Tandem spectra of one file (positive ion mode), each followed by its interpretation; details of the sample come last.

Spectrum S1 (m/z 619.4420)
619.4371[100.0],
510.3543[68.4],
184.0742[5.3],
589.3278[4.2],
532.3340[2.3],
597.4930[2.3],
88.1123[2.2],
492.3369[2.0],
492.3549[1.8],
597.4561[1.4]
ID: Best ion formula, uncertain: C31H64NaO10+. This ion alone may not settle the call. Observed at 123 s.

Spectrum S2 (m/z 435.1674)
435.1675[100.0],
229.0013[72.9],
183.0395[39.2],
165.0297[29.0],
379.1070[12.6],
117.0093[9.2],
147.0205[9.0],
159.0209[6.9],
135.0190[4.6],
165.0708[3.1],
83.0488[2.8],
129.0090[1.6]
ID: Ion C19H33O7P2+, likely [M+H]+ of C19H32O7P2; structure open. Estimated probability 0.81. Observed at 119 s.
Structure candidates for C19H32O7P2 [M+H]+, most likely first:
  CC(C)(C)c1ccc(OP2OCC(CO)(COP(O)O)CO2)c(C(C)(C)C)c1 (in silico): 18%
  other: 82%

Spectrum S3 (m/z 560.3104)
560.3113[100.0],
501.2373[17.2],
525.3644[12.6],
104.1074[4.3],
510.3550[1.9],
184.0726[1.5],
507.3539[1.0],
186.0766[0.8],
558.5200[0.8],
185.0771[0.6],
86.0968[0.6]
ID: A weak lead: LPC 18:1, C26H52NO7P, [M+K]+. Estimated probability 0.67. Observed at 109 s.

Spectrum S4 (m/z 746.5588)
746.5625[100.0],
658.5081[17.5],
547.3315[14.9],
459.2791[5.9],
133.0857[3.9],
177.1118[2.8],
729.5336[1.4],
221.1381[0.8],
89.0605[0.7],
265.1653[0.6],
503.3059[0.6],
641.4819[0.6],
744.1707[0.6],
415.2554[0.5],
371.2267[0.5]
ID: Tentative formulas, best first: C41H80NO8S+, score 0.08. Observed at 113 s.

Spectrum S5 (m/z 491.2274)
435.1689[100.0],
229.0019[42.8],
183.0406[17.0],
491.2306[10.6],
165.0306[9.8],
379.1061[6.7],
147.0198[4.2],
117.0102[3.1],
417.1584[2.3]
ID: Best ion formula, uncertain: C23H41O7P2+. Class: Benzene and substituted derivatives. Estimated probability 0.59. Observed at 116 s.

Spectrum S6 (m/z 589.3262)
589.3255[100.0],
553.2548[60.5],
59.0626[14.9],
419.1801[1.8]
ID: Best ion formula, uncertain: C35H45N2O6+. This ion alone may not settle the call. Observed at 132 s.

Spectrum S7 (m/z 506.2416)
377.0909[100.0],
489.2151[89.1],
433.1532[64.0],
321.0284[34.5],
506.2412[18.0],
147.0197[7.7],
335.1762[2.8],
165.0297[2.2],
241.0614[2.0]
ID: Ion C23H42NO7P2+, likely [M+NH4]+ of C23H38O7P2; structure open. Estimated probability 0.81. Observed at 129 s.
Structure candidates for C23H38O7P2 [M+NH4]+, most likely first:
  CC(C)(C)c1cc(C(C)(C)C)c(OP2OCC3(CO2)COP(=O)(O)OC3)c(C(C)(C)C)c1 (in silico): 18%
  other: 82%

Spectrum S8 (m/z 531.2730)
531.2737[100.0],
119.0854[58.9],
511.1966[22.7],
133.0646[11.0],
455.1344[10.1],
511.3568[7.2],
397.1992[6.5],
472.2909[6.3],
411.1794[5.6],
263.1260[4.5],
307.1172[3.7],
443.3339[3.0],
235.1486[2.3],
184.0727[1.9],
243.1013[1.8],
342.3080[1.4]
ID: Best ion formula, uncertain: C33H39O6+. This ion alone may not settle the call. Estimated probability 0.81. Observed at 132 s.

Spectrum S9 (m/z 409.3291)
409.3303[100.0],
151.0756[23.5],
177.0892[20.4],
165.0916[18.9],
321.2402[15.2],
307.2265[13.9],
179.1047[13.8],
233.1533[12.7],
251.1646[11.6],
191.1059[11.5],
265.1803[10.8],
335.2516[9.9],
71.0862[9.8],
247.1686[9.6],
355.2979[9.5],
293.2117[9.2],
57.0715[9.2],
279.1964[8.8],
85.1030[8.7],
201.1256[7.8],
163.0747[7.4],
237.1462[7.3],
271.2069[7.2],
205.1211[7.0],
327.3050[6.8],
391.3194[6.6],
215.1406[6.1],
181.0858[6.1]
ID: Precursor loses H2O to 391.3194, 3 H2O to 355.2979. Small ions: 71.0862 C5H11+. Observed at 118 s.

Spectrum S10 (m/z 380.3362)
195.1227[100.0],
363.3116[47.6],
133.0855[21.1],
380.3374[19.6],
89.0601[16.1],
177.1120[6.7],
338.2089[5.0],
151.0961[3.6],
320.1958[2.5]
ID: [M+NH4]+ of C20H42O5; probably 3,6,9,12-Tetraoxatetracosan-1-ol, CCCCCCCCCCCCOCCOCCOCCOCCO or a near isomer. Class: Organooxygen compounds. Estimated probability 0.79. Observed at 111 s.
Structure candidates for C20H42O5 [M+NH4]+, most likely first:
  3,6,9,12-Tetraoxatetracosan-1-ol, CCCCCCCCCCCCOCCOCCOCCOCCO: 79%
  2-[2-[2-[2-(3-methylundecoxy)ethoxy]ethoxy]ethoxy]ethanol, CCCCCCCCC(C)CCOCCOCCOCCOCCO: 4%
  other: 17%

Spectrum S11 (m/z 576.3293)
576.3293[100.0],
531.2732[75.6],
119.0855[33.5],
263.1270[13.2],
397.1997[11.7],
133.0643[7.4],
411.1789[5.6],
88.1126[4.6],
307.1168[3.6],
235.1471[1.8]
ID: Tentative formulas, best first: C28H51NO9P+, score 0.34; C35H46NO6+, score 0.11. Precursor loses C2H7N to 531.2732. Small ions: 119.0855 C9H11+, 88.1126 C5H14N+. Observed at 128 s.

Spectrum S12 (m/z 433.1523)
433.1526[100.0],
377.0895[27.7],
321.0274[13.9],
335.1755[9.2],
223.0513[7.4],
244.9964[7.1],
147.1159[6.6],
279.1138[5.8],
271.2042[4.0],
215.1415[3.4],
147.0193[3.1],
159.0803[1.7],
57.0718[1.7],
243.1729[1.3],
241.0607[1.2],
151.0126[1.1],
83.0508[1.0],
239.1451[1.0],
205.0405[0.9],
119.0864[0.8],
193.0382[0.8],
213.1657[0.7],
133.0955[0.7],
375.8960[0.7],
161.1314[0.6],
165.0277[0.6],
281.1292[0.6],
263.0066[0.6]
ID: Tentative formulas, best first: C21H26N2O6P+, score 0.26. Precursor loses C4H8 to 377.0895, H3PO4 to 335.1755. Observed at 129 s.

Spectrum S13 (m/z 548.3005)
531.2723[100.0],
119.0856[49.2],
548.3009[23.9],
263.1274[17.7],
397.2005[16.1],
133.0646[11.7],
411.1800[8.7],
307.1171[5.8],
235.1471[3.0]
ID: Ion C33H42NO6+, likely [M+NH4]+ of C33H38O6; structure open. Estimated probability 0.90. Observed at 127 s.

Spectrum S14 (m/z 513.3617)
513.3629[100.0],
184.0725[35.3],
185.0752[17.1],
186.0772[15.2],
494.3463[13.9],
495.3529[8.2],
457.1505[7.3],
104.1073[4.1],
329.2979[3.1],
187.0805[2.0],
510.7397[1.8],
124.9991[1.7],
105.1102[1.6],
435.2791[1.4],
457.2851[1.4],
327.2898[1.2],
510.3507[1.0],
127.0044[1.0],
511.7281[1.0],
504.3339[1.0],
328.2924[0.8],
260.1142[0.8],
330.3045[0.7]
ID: Tentative formulas, best first: C24H54N2O7P+, score 0.10. Precursor loses H2O to 495.3529. Small ions: 104.1073 C5H14NO+. Observed at 121 s.

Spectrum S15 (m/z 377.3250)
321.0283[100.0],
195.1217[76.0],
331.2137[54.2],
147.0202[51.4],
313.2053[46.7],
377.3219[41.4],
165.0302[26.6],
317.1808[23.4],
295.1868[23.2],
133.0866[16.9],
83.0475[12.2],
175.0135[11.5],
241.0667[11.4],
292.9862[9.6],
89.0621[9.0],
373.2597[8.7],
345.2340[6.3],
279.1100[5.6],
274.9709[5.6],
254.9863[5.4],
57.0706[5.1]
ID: Ion C21H45O5+, likely [M+H]+ of C21H44O5; structure open. Observed at 131 s.

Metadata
Source: Mus musculus
Preparation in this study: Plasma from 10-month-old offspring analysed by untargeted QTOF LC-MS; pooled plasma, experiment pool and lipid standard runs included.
Sample: material: plasma; treatment: maternal Mediterranean diet plus BPA; time: 10 months
Project: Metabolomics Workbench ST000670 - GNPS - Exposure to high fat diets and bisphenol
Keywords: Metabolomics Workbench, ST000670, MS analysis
